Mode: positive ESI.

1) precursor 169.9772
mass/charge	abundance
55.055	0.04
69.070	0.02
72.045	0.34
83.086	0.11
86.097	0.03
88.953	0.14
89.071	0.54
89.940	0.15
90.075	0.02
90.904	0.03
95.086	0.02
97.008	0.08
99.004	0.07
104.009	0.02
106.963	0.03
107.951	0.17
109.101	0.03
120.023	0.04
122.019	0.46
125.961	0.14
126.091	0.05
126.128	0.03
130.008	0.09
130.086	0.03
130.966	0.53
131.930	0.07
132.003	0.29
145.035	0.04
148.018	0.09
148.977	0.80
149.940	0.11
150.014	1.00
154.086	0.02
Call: No formula scored well. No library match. RT 231 s.

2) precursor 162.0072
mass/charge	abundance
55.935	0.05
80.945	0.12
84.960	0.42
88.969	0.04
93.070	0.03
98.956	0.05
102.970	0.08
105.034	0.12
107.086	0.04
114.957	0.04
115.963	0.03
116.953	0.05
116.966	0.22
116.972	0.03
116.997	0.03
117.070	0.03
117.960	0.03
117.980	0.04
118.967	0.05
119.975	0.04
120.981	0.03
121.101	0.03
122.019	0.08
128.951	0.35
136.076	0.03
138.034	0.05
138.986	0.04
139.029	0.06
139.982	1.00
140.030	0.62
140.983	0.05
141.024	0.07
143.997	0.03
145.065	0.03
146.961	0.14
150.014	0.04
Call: Likely inorganic or metal-containing ion. RT 29 s.

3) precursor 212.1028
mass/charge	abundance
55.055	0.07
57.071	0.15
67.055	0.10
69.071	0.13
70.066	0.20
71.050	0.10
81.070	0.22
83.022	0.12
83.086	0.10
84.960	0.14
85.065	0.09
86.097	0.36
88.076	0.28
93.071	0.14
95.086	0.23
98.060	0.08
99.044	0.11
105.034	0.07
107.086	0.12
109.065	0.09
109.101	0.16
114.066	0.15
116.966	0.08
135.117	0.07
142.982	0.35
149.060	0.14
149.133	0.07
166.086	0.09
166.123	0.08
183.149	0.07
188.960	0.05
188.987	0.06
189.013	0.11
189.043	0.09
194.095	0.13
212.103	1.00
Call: Ion formula probably C9H14N3O3+. This spectrum alone may not be enough to confirm it. RT 143 s.
Annotated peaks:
212.103 = C9H14N3O3+ (precursor)
114.066 = C4H8N3O+ (loss of C5H6O2)
109.101 = C8H13+ (loss of CHN3O3)
109.065 = C7H9O+ (loss of C2H5N3O2)
107.086 = C8H11+ (loss of CH3N3O3)
105.034 = C7H5O+ (loss of C2H9N3O2)
99.044 = C5H7O2+ (loss of C4H7N3O)
98.060 = C5H8NO+ (loss of C4H6N2O2)
95.086 = C7H11+ (loss of C2H3N3O3)
93.071 = C7H9+ (loss of C2H5N3O3)
88.076 = C4H10NO+ (loss of C5H4N2O2)
86.097 = C5H12N+ (loss of C4H2N2O3)
85.065 = C5H9O+ (loss of C4H5N3O2)
83.086 = C6H11+ (loss of C3H3N3O3)
81.070 = C6H9+ (loss of C3H5N3O3)
71.050 = C4H7O+ (loss of C5H7N3O2)
70.066 = C4H8N+ (loss of C5H6N2O3)
69.071 = C5H9+ (loss of C4H5N3O3)
67.055 = C5H7+ (loss of C4H7N3O3)
57.071 = C4H9+ (loss of C5H5N3O3)
55.055 = C4H7+ (loss of C5H7N3O3)

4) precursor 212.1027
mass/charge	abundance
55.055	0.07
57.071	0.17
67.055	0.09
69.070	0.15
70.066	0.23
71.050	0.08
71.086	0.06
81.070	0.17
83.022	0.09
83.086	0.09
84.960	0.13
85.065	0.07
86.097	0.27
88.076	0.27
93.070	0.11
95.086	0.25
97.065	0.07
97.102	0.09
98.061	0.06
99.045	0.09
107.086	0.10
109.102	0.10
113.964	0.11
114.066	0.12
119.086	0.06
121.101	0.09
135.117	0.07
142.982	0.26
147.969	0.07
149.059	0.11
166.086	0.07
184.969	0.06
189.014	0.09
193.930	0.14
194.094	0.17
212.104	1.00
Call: Ion formula probably C9H14N3O3+. This spectrum alone may not be enough to confirm it. RT 42 s.
Annotated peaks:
212.104 = C9H14N3O3+ (precursor)
194.094 = C9H12N3O2+ (loss of H2O)
114.066 = C4H8N3O+ (loss of C5H6O2)
109.102 = C8H13+ (loss of CHN3O3)
107.086 = C8H11+ (loss of CH3N3O3)
99.045 = C5H7O2+ (loss of C4H7N3O)
98.061 = C5H8NO+ (loss of C4H6N2O2)
97.102 = C7H13+ (loss of C2HN3O3)
97.065 = C6H9O+ (loss of C3H5N3O2)
95.086 = C7H11+ (loss of C2H3N3O3)
93.070 = C7H9+ (loss of C2H5N3O3)
88.076 = C4H10NO+ (loss of C5H4N2O2)
86.097 = C5H12N+ (loss of C4H2N2O3)
85.065 = C5H9O+ (loss of C4H5N3O2)
83.086 = C6H11+ (loss of C3H3N3O3)
81.070 = C6H9+ (loss of C3H5N3O3)
71.086 = C5H11+ (loss of C4H3N3O3)
71.050 = C4H7O+ (loss of C5H7N3O2)
70.066 = C4H8N+ (loss of C5H6N2O3)
69.070 = C5H9+ (loss of C4H5N3O3)
67.055 = C5H7+ (loss of C4H7N3O3)
57.071 = C4H9+ (loss of C5H5N3O3)
55.055 = C4H7+ (loss of C5H7N3O3)

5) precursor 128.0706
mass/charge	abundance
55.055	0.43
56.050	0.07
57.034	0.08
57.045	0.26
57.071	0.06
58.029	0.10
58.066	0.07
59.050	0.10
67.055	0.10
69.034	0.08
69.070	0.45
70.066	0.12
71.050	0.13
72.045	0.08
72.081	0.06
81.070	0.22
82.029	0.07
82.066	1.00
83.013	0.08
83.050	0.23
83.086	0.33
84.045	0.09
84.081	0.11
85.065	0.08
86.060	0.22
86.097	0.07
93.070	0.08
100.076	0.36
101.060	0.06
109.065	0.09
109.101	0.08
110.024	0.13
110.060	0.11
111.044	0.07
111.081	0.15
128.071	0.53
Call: Mass differences fit CO to 100.076, C2H2O to 86.060, CH3NO to 83.050, CH2O2 to 82.066. Candidate ion formulas, none certain: C6H10NO2+ (score 0.90, explains 77%). The first would be C6H9NO2 as [M+H]+. If C6H10NO2+: fragments: 111.044 C6H7O2+, 110.060 C6H8NO+, 101.060 C5H9O2+, 100.076 C5H10NO+, 86.060 C4H8NO+, 85.065 C5H9O+, 84.081 C5H10N+, 84.045 C4H6NO+, 83.050 C5H7O+, 83.013 C4H3O2+, 82.066 C5H8N+, 82.029 C4H4NO+, 72.081 C4H10N+, 72.045 C3H6NO+, 71.050 C4H7O+, 70.066 C4H8N+, 69.070 C5H9+, 69.034 C4H5O+, 67.055 C5H7+, 59.050 C3H7O+, 58.066 C3H8N+, 58.029 C2H4NO+, 57.071 C4H9+, 57.034 C3H5O+, 56.050 C3H6N+, 55.055 C4H7+. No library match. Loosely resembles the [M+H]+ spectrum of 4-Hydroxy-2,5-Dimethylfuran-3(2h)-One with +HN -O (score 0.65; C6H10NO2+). RT 9 s.

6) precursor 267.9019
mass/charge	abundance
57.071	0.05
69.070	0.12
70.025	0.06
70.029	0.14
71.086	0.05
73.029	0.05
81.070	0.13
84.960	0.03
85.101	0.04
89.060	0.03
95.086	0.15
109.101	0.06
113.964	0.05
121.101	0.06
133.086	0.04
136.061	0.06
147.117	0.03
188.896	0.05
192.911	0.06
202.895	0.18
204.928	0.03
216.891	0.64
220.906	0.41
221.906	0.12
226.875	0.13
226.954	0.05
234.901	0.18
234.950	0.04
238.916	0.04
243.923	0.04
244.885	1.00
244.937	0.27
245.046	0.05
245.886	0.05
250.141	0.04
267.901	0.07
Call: No formula scored well. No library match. RT 185 s.

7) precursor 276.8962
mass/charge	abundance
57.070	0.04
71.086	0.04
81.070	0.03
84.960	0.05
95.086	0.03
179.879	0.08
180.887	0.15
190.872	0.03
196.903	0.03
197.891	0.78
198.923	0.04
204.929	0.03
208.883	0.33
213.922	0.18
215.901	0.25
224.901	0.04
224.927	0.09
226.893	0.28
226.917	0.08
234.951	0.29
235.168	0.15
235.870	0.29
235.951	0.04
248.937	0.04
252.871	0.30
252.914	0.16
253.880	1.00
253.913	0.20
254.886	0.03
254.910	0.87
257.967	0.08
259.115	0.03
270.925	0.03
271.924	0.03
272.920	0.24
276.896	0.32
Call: Likely inorganic or metal-containing ion. RT 53 s.

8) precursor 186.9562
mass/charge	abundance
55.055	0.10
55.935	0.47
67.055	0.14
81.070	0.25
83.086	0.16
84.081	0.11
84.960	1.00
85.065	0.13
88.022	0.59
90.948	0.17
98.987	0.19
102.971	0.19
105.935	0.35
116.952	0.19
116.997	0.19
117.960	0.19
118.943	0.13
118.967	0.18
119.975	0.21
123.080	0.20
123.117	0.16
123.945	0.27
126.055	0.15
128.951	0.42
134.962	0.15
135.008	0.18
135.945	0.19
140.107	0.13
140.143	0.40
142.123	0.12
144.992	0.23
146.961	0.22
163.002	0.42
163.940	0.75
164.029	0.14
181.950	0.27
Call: Likely inorganic or metal-containing ion. RT 237 s.

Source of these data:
Instrument: Q Exactive
Method: C18 positive ESI Q Exactive Plus
Run type: standard
Dataset: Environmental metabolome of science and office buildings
Tags: built environment
